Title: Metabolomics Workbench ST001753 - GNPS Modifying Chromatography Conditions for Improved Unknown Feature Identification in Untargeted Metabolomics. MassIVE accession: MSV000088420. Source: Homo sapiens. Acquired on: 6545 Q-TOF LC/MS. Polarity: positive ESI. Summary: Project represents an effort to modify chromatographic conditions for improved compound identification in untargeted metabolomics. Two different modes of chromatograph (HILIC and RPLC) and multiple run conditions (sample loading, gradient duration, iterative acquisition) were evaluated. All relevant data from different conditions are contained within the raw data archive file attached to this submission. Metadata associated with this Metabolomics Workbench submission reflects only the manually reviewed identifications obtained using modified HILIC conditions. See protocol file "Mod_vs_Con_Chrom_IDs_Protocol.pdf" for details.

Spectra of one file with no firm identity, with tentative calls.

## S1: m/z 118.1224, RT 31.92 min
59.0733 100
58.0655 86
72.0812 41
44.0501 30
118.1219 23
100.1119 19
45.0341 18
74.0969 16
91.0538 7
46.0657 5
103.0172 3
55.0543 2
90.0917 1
Mass differences fit H2O to 100.1119, C2H6O to 72.0812. Likely N,N-Diethylethanolamine, CCN(CC)CCO (C6H15NO, [M+H]+). Class: Organonitrogen compounds. Estimated probability 0.80.
Ranked candidates for C6H15NO [M+H]+: 80% N,N-Diethylethanolamine, CCN(CC)CCO; 20% something else

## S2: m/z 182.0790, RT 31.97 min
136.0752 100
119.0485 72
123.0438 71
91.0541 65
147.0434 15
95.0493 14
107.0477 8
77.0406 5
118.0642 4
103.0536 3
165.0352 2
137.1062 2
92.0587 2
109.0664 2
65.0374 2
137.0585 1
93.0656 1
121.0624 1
No confident formula. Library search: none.

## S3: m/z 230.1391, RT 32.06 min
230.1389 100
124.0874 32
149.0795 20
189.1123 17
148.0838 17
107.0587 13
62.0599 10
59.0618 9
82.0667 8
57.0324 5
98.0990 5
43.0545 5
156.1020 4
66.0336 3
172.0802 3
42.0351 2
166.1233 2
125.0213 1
The ion is C12H16N5+. A better scan would help confirm this.

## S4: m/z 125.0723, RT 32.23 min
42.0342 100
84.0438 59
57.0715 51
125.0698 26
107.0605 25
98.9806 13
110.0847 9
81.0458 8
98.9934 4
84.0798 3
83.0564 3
Ion formula probably C6H9N2O+. Estimated probability 0.75.

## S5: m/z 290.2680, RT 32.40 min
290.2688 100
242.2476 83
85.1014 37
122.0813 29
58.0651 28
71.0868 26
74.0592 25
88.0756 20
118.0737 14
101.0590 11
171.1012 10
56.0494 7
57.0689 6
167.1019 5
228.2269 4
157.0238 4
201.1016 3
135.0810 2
C16H36NO3+; most likely C16H35NO3 as [M+H]+. No structure assigned. Estimated probability 0.86.
Ranked candidates for C16H32O3 [M+NH4]+: 19% hydroxyhexadecanoate, CCCCCCCCCCCCCCC(O)C(=O)O; 81% something else

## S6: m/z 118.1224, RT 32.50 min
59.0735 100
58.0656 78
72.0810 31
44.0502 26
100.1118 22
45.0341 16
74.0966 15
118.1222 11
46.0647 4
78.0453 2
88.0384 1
Mass differences fit H2O to 100.1118, C2H6O to 72.0810. Likely N,N-Diethylethanolamine, CCN(CC)CCO (C6H15NO, [M+H]+). Estimated probability 0.80.
Ranked candidates for C6H15NO [M+H]+: 80% N,N-Diethylethanolamine, CCN(CC)CCO; 20% something else

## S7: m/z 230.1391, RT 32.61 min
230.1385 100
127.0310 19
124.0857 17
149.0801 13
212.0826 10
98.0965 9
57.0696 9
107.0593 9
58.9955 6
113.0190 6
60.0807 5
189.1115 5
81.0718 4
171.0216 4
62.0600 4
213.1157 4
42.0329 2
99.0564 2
Ion formula probably C12H16N5+. This spectrum alone may not be enough to confirm it.

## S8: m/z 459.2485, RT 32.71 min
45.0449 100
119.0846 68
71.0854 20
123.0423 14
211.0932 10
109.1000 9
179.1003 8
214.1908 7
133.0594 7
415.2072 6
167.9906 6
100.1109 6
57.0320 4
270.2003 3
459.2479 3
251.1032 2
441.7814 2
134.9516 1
By mass alone: 119.0846 C9H11+, 71.0854 C5H11+. No confident formula. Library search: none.

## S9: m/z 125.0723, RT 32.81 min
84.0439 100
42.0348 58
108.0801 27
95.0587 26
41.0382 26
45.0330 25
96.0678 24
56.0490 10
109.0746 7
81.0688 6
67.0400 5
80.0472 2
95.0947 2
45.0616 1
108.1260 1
Ion formula probably C6H9N2O+. Estimated probability 0.88.

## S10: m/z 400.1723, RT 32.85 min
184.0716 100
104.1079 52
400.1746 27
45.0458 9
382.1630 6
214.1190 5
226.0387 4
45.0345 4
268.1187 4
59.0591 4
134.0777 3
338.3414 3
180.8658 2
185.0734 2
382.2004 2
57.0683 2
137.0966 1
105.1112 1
A weak lead: LPC 7:1;O2, C15H30NO9P, [M+H]+. Estimated probability 0.68.

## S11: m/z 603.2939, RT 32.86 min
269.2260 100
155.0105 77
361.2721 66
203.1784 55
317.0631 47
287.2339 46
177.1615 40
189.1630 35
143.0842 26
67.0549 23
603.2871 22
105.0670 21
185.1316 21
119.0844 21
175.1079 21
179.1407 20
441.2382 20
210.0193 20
By mass alone: 67.0549 C5H7+. No confident formula. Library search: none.

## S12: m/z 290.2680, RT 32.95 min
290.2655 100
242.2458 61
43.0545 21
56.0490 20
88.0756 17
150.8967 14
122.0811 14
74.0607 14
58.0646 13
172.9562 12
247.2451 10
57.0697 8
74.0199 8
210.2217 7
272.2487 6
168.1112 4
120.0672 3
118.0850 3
By mass alone: 88.0756 C4H10NO+, 56.0490 C3H6N+, 43.0545 C3H7+. No confident formula. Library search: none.

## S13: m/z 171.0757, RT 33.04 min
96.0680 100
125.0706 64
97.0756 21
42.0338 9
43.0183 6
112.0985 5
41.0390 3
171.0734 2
Mass differences fit CH2O2 to 125.0706, C2H2O3 to 97.0756. Peaks explained: 125.0706 C6H9N2O+, 97.0756 C5H9N2+, 43.0183 C2H3O+, 42.0338 C2H4N+. Tentatively 1-methyl-5-imidazolelactic acid, Cn1cncc1CC(O)C(=O)O (C7H10N2O3, [M+H]+). Estimated probability 0.55.
Ranked candidates for C7H10N2O3 [M+H]+: 55% 1-methyl-5-imidazolelactic acid, Cn1cncc1CC(O)C(=O)O; 7% 2-hydroxy-3-(1-methylimidazol-4-yl)propanoic acid, Cn1cnc(CC(O)C(=O)O)c1; 38% something else

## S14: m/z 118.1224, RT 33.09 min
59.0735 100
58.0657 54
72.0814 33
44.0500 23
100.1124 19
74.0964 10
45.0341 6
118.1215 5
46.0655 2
Mass differences fit H2O to 100.1124, C2H6O to 72.0814. Peaks explained: 72.0814 C4H10N+, 58.0657 C3H8N+, 44.0500 C2H6N+. Likely N,N-Diethylethanolamine, CCN(CC)CCO (C6H15NO, [M+H]+). Class: Organonitrogen compounds. Estimated probability 0.80.
Ranked candidates for C6H15NO [M+H]+: 80% N,N-Diethylethanolamine, CCN(CC)CCO; 20% something else

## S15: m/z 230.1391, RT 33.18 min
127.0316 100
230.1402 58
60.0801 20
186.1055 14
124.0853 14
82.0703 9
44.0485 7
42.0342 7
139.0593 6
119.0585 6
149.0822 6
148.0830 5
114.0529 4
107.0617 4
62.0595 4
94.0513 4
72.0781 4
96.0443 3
Ion formula probably C12H16N5+. This spectrum alone may not be enough to confirm it. Much of the strong signal is not assigned to this ion.

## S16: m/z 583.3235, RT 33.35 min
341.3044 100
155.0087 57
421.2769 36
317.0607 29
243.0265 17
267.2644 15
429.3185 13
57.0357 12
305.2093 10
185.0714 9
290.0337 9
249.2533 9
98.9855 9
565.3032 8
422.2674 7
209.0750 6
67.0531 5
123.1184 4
Likely the lipid LPI 18:0 (C27H53O12P, [M+H-H2O]+). Estimated probability 0.75.

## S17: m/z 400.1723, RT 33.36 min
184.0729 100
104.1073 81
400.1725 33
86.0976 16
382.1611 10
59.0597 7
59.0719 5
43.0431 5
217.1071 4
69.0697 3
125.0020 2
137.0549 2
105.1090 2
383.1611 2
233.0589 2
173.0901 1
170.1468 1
Mass differences fit H2O to 382.1611. A weak lead: LPC 7:1;O2, C15H30NO9P, [M+H]+. Estimated probability 0.51.

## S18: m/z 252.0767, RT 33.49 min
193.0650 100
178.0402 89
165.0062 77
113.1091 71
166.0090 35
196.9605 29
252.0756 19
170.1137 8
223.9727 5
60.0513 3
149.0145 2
The ion is C9H15N3NaO2S+. This ion alone may not settle the call. Much of the strong signal is not assigned to this ion.

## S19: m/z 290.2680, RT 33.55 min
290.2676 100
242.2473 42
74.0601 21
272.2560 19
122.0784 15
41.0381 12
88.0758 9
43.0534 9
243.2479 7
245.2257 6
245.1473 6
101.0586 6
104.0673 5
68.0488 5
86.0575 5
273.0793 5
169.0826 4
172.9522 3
Main product ions: 242.2473 C15H32NO+, 88.0758 C4H10NO+, 74.0601 C3H8NO+, 41.0381 C3H5+. C16H36NO3+; most likely C16H35NO3 as [M+H]+. No structure assigned. Estimated probability 0.78.

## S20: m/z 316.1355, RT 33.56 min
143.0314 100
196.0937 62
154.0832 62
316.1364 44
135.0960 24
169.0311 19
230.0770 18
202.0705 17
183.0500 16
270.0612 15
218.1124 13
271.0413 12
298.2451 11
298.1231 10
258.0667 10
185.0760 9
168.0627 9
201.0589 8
Mass differences fit C6H10O5 to 154.0832. Formula candidates: C12H23NNaO7+, score 0.14. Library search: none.

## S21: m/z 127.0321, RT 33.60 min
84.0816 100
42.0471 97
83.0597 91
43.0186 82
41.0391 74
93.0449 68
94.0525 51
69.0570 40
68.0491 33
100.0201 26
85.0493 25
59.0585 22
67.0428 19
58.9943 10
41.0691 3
Mass differences fit H2S to 93.0449. Fragment formulas: 93.0449 C5H5N2+, 83.0597 C4H7N2+, 41.0391 C3H5+. C5H7N2S+; most likely C5H6N2S as [M+H]+. No structure assigned. Estimated probability 0.78.
Ranked candidates for C5H6N2S [M+H]+: 28% 2-Mercaptomethylpyrazine, SCc1cnccn1; 72% something else

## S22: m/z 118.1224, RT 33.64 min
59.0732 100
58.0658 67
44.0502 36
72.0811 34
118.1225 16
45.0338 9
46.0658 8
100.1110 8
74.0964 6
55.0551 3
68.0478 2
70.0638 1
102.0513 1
Mass differences fit C2H6O to 72.0811. Likely N,N-Diethylethanolamine, CCN(CC)CCO (C6H15NO, [M+H]+). Class: Organonitrogen compounds. Estimated probability 0.80.
Ranked candidates for C6H15NO [M+H]+: 80% N,N-Diethylethanolamine, CCN(CC)CCO; 20% something else

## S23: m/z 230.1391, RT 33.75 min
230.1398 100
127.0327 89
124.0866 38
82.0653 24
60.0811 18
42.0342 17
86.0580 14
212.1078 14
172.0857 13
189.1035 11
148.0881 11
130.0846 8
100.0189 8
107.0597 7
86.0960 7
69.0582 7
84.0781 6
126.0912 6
Ion formula probably C12H16N5+.

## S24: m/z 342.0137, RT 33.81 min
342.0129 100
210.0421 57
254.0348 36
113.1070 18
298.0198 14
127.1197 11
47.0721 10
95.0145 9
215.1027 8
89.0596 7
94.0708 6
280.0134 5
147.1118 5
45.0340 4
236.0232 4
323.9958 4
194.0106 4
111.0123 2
By mass alone: 113.1070 C6H13N2+, 89.0596 C4H9O2+, 45.0340 C2H5O+. No confident formula. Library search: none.

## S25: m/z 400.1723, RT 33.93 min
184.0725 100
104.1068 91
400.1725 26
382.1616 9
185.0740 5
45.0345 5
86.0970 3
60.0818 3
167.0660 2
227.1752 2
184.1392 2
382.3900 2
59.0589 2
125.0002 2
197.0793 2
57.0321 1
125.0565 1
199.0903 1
A weak lead: LPC 7:1;O2, C15H30NO9P, [M+H]+. Estimated probability 0.51.
